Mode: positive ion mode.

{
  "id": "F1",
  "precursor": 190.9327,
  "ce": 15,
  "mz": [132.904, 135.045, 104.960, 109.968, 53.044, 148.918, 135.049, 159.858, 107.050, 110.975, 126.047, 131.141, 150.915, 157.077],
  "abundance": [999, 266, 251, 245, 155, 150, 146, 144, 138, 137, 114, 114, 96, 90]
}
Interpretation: Likely inorganic or metal-containing ion. A better scan would help confirm this. RT 14.1 min.

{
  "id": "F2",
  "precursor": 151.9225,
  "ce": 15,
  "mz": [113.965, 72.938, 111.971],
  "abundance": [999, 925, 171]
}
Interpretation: Likely inorganic or metal-containing ion. A better scan would help confirm this. RT 14.1 min.

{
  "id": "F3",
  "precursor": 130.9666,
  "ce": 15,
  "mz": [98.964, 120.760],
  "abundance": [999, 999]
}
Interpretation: Likely inorganic or metal-containing ion. A better scan would help confirm this. RT 14.1 min.

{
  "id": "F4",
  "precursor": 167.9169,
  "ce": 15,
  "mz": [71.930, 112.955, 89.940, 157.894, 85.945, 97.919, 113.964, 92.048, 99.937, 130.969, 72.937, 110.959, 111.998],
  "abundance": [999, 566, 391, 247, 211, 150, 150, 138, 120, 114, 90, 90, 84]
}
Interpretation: Likely inorganic or metal-containing ion. RT 14.2 min.

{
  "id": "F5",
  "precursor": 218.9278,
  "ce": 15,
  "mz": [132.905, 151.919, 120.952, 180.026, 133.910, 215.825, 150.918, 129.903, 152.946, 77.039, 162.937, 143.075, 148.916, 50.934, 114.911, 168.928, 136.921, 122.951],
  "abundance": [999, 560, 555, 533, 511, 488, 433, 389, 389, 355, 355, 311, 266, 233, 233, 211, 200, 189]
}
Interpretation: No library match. No confident formula. Mass differences fit H3PO4 to 120.952. RT 14.3 min.

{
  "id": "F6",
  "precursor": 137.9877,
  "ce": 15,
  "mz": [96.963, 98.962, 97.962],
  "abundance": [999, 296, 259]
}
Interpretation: Likely inorganic or metal-containing ion. RT 14.4 min.

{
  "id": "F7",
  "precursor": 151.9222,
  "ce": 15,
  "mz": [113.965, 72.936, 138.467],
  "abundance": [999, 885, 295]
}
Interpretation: Likely inorganic or metal-containing ion. A better scan would help confirm this. RT 14.4 min.

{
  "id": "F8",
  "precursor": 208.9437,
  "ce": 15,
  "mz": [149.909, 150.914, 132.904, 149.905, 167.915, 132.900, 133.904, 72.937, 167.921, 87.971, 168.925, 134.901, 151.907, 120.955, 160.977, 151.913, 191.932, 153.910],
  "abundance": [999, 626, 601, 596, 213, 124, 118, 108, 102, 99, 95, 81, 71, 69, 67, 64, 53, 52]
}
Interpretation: Likely inorganic or metal-containing ion. A better scan would help confirm this. RT 14.4 min.

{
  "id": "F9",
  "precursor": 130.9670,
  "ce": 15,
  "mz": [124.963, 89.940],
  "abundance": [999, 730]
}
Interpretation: Likely inorganic or metal-containing ion. RT 14.4 min.

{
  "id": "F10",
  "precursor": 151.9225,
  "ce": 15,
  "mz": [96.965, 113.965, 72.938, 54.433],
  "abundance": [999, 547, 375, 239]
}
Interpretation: Likely inorganic or metal-containing ion. A better scan would help confirm this. RT 14.5 min.

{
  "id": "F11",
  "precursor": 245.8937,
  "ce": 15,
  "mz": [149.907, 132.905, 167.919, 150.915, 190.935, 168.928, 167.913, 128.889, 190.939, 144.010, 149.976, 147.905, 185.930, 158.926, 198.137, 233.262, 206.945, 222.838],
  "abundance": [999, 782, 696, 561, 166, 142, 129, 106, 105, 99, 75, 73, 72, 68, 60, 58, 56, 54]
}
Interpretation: Likely inorganic or metal-containing ion. RT 14.6 min.

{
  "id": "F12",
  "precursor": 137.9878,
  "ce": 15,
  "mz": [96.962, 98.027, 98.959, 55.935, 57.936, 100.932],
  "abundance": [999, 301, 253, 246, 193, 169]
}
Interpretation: Likely inorganic or metal-containing ion. A better scan would help confirm this. RT 14.6 min.

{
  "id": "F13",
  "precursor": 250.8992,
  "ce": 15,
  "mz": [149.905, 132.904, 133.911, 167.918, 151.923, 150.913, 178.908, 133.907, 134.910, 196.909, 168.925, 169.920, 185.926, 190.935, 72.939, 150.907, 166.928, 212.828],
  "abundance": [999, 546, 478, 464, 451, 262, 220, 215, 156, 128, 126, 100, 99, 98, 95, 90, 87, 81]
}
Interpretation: Likely inorganic or metal-containing ion. A better scan would help confirm this. RT 14.7 min.

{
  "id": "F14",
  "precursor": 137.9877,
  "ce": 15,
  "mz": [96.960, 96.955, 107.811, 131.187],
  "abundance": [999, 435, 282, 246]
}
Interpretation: Likely inorganic or metal-containing ion. A better scan would help confirm this. RT 14.8 min.

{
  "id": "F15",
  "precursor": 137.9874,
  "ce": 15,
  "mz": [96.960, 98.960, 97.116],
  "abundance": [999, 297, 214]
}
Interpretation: Likely inorganic or metal-containing ion. A better scan would help confirm this. RT 14.9 min.

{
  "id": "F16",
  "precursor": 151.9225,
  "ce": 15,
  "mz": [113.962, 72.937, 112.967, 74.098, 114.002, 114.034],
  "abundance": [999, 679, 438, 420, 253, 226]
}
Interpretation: Likely inorganic or metal-containing ion. RT 14.9 min.

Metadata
Instrument: Waters SYNAPT G2-S
